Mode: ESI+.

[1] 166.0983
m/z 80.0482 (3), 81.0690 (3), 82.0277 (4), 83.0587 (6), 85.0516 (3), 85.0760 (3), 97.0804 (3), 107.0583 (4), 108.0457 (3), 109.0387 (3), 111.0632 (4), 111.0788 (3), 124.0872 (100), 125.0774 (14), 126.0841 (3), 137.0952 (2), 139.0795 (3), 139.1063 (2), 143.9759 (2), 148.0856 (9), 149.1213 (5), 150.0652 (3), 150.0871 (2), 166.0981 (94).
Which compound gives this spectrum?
Ion C8H12N3O+, likely [M+H]+ of C8H11N3O; structure open. This scan alone may not settle the call. (p = 0.89). RT 593 s.
Peaks: 83.0587: C4H7N2+ (loss of C4H5NO); 124.0872: C6H10N3+ (loss of C2H2O); 148.0856: C8H10N3+ (loss of H2O); 166.0981: C8H12N3O+ (precursor)

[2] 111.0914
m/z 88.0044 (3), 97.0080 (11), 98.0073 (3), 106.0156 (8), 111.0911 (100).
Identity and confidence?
Best ion formula, uncertain: C6H11N2+. RT 573 s.

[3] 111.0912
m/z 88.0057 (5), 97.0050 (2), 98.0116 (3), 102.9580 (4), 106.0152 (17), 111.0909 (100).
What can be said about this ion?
Best ion formula, uncertain: C6H11N2+. RT 570 s.

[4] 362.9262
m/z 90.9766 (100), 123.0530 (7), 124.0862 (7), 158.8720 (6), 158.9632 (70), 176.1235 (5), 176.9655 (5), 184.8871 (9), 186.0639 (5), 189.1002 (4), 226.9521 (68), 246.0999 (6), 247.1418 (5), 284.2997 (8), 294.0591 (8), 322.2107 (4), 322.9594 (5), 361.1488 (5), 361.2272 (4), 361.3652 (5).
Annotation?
Likely inorganic or metal-containing ion. (p = 0.80). RT 599 s.

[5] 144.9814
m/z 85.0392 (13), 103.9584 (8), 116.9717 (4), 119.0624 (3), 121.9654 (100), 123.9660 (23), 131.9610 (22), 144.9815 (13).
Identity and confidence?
Likely inorganic or metal-containing ion. (p = 0.80). RT 584 s.

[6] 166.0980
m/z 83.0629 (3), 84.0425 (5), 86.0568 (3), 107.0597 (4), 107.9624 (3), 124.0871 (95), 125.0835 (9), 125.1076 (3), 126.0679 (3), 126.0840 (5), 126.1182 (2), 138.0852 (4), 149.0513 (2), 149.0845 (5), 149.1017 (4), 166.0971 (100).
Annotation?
Ion C8H12N3O+, likely [M+H]+ of C8H11N3O; structure open. This scan alone may not settle the call. (p = 0.93). RT 592 s.
Peaks: 107.0597: C6H7N2+ (loss of C2H5NO); 124.0871: C6H10N3+ (loss of C2H2O); 166.0971: C8H12N3O+ (precursor)

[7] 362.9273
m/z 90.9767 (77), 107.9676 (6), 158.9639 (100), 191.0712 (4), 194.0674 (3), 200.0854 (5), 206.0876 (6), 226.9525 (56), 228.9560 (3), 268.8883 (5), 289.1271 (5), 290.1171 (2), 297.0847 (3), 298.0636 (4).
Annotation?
Likely inorganic or metal-containing ion. (p = 0.80). RT 599 s.

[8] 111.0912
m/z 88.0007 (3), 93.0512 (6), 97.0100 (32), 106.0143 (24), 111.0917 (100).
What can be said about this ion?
Best ion formula, uncertain: C6H11N2+. RT 567 s.

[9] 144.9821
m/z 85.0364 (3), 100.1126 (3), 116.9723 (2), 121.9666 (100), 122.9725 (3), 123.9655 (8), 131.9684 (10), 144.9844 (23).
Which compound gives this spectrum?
Likely inorganic or metal-containing ion. (p = 0.80). RT 585 s.

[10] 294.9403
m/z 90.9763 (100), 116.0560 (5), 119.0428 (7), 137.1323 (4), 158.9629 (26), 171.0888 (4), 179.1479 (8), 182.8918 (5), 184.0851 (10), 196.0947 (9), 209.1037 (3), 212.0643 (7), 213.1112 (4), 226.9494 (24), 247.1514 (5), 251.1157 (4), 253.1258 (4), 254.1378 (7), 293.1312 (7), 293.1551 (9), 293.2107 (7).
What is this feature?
Likely inorganic or metal-containing ion. (p = 0.80). RT 598 s.

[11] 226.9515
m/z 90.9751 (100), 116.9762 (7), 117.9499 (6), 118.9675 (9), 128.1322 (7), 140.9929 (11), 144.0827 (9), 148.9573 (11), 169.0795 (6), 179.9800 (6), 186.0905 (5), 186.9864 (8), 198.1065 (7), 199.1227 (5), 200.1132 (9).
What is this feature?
Reads as salt cluster ion (C3HO4F3Na3+). This scan alone may not settle the call. (p = 0.95). RT 591 s.

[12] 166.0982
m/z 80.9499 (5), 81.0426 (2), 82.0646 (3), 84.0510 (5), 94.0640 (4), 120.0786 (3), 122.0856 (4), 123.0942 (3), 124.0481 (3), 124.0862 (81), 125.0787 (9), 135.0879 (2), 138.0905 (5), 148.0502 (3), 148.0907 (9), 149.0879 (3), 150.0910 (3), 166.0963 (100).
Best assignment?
Ion C8H12N3O+, likely [M+H]+ of C8H11N3O; structure open. Likely class: Organonitrogen compounds. This scan alone may not settle the call. (p = 0.86). RT 590 s.
Possible structures for C8H11N3O [M+H]+ (probability): N-(2,5-dimethylpyrimidin-4-yl)acetamide, CC(=O)Nc1nc(C)ncc1C (in silico) (6%); N-(2,6-dimethylpyrimidin-4-yl)acetamide, CC(=O)Nc1cc(C)nc(C)n1 (in silico) (5%); N-(4,6-dimethylpyrimidin-2-yl)acetamide, CC(=O)Nc1nc(C)cc(C)n1 (5%); none of these (84%)
Peaks: 94.0640: C6H8N+ (loss of C2H4N2O); 124.0862: C6H10N3+ (loss of C2H2O); 166.0963: C8H12N3O+ (precursor)

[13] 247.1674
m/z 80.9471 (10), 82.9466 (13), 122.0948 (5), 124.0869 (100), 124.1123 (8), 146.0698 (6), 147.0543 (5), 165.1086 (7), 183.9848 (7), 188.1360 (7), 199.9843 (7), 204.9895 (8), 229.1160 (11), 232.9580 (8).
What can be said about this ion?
Composition C12H19N6+; not identified further. This scan alone may not settle the call. (p = 0.97). RT 570 s.
Peaks: 122.0948: C8H12N+ (loss of C4H7N5); 124.0869: C6H10N3+ (loss of C6H9N3); 124.1123: C8H14N+ (loss of C4H5N5); 146.0698: C8H8N3+ (loss of C4H11N3)

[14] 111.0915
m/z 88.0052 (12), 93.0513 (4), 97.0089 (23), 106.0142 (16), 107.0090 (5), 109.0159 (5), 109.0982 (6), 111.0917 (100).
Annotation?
Best ion formula, uncertain: C6H11N2+. RT 571 s.

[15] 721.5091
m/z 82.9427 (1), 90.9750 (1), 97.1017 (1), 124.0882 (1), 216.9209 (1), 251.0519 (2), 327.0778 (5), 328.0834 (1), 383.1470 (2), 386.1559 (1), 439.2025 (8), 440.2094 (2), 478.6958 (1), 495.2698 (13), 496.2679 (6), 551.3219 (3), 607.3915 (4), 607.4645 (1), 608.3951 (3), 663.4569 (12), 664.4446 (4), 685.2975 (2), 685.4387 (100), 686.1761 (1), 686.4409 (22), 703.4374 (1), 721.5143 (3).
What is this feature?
Best ion formula, uncertain: C44H70N2O4P+. Another ion of the same compound would help confirm this. Some main peaks are unassigned, so the spectrum may be mixed. RT 594 s.

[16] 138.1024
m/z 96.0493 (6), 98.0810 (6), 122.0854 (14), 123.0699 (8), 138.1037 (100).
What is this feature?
Ion C7H12N3+, likely [M+H]+ of C7H11N3; structure open. RT 569 s.

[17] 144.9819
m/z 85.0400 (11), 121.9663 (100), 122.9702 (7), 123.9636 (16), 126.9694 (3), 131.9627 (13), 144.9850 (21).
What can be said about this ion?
Likely inorganic or metal-containing ion. (p = 0.80). RT 583 s.

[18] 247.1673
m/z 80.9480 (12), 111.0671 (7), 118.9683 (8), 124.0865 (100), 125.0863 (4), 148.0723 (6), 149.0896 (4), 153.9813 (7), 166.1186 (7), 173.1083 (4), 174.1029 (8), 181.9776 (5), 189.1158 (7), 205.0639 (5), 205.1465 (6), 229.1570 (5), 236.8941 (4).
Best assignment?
Best ion formula, uncertain: C12H19N6+. This scan alone may not settle the call. (p = 0.90). RT 569 s.
Peaks: 111.0671: C4H7N4+ (loss of C8H12N2); 124.0865: C6H10N3+ (loss of C6H9N3); 174.1029: C10H12N3+ (loss of C2H7N3)

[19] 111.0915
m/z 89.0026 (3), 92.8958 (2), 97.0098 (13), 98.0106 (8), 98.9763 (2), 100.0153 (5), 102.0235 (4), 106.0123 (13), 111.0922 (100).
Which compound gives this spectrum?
Composition C6H11N2+; not identified further. RT 572 s.

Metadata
Organism listed for the study: Escherichia coli
Instrument: maXis 4G
Extract: solid-phase extraction, methanol eluate
Material: culture supernatant
Medium: tryptic soy broth
Project: AMG Bloom Attack
